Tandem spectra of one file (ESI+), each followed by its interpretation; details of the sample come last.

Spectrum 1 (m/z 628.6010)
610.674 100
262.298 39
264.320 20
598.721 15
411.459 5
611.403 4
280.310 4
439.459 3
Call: Ion formula C42H78NO2+; adduct and structure open. A better scan would help confirm this. Much of the strong signal is not assigned to this ion. Elutes at 3762 s.

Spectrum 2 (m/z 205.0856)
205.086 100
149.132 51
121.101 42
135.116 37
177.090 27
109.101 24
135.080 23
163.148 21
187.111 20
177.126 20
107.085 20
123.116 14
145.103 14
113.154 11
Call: Losses from the precursor: CO to 177.090. Ion formula C12H13O3+; adduct and structure open. Elutes at 3818 s.

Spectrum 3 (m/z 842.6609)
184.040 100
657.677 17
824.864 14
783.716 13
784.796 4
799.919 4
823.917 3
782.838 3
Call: Ion formula probably C48H93NO8P+. Elutes at 3811 s.

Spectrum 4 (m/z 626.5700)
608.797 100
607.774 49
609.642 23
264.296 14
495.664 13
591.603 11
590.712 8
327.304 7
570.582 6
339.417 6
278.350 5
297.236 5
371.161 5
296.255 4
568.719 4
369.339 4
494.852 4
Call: Fragment formulas: 570.582 C36H76NO3+, 327.304 C24H39+. Ion formula probably C38H76NO5+. Elutes at 3790 s.

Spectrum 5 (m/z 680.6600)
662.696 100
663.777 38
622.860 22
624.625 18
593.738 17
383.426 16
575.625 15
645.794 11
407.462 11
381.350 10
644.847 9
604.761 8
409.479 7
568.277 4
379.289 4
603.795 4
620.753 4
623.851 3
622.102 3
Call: Reads as inorganic or metal-containing ion. Elutes at 3849 s.

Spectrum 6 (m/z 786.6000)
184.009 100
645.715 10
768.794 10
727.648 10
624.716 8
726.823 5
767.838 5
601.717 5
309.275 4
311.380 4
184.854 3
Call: Ion formula probably C44H85NO8P+. Elutes at 3800 s.

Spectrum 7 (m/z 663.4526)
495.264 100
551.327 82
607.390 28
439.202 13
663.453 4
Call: Losses from the precursor: C4H8 to 607.390. Main product ions: 607.390 C38H56O4P+, 551.327 C34H48O4P+, 495.264 C30H40O4P+, 439.202 C26H32O4P+. Likely Tris(2,4-di-tert-butylphenyl)phosphate, CC(C)(C)c1ccc(OP(=O)(Oc2ccc(C(C)(C)C)cc2C(C)(C)C)Oc2ccc(C(C)(C)C)cc2C(C)(C)C)c(C(C)(C)C)c1 or a close isomer (C42H63O4P, [M+H]+). Class: Organic phosphoric acids and derivatives. Elutes at 3865 s.
Ranked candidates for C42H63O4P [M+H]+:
Tris(2,4-di-tert-butylphenyl)phosphate, CC(C)(C)c1ccc(OP(=O)(Oc2ccc(C(C)(C)C)cc2C(C)(C)C)Oc2ccc(C(C)(C)C)cc2C(C)(C)C)c(C(C)(C)C)c1 0.40
tris(3,5-ditert-butylphenyl) phosphate, CC(C)(C)c1cc(OP(=O)(Oc2cc(C(C)(C)C)cc(C(C)(C)C)c2)Oc2cc(C(C)(C)C)cc(C(C)(C)C)c2)cc(C(C)(C)C)c1 0.04
other 0.56

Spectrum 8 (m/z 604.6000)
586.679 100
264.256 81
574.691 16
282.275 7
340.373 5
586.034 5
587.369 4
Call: Ion formula C40H78NO2+; adduct and structure open. A better scan would help confirm this. Much of the strong signal is not assigned to this ion. Elutes at 3845 s.

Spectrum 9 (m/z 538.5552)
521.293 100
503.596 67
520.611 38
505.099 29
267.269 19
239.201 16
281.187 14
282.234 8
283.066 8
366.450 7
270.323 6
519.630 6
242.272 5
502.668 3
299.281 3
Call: Ion formula probably C35H72NO2+. A better scan would help confirm this. Elutes at 3747 s.

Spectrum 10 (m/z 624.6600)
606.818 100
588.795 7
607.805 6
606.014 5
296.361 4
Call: Ion formula probably C41H86NO2+. A better scan would help confirm this. Elutes at 3805 s.

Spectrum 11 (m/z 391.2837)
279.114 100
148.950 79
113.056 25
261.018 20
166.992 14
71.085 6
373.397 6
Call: Ion formula probably C24H39O4+. A better scan would help confirm this. Much of the strong signal is not assigned to this ion. Elutes at 3822 s.

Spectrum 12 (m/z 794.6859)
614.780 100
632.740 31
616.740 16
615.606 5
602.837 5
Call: Ion formula C48H92NO7+; adduct and structure open. A better scan would help confirm this. Much of the strong signal is not assigned to this ion. Elutes at 3827 s.

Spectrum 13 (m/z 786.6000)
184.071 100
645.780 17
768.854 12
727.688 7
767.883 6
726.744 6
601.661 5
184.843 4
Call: Ion formula C44H85NO8P+; adduct and structure open. Elutes at 3860 s.

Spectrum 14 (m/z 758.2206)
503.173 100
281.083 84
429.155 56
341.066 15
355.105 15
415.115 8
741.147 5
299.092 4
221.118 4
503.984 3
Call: Reads as siloxane background ion. A better scan would help confirm this. Elutes at 3812 s.

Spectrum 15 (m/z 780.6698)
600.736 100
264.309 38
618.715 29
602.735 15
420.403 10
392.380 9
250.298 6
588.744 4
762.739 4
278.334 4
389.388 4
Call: Ion formula C47H90NO7+; adduct and structure open. A better scan would help confirm this. Much of the strong signal is not assigned to this ion. Elutes at 3783 s.

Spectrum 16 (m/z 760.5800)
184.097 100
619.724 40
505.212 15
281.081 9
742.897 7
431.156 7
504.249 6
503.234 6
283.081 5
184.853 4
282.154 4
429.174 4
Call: Ion formula probably C42H83NO8P+. A better scan would help confirm this. Elutes at 3853 s.

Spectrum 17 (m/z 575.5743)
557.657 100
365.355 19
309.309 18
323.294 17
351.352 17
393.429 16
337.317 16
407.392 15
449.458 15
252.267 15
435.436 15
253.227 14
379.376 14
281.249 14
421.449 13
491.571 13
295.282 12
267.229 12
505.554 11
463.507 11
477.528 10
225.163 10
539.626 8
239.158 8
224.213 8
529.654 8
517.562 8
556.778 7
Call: Ion formula C39H75O2+; adduct and structure open. This ion alone may not settle the call. Much of the strong signal is not assigned to this ion. Elutes at 3870 s.

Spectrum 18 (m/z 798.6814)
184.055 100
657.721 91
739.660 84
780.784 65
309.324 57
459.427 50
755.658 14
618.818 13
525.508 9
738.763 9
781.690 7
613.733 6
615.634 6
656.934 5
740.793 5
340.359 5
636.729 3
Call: Ion formula probably C47H92NO8+. This ion alone may not settle the call. Much of the strong signal is not assigned to this ion. Elutes at 3779 s.

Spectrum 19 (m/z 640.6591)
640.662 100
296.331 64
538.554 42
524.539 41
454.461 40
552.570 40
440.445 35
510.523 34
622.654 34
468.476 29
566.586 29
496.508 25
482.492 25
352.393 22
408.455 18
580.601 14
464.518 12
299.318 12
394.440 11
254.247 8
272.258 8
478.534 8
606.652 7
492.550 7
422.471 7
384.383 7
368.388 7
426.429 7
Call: Candidate ion formulas, none certain: C41H86NO3+ (score 0.35, explains 94%). Elutes at 3808 s.

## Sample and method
Source: Homo sapiens
Instrument: LTQ Orbitrap Velos
Study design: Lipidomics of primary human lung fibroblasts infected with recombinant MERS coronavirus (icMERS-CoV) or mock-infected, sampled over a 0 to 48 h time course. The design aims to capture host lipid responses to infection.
Treatment: icMERS-CoV infection
Method: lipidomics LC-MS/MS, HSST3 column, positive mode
Time: 24 h
Material: primary lung fibroblasts
Data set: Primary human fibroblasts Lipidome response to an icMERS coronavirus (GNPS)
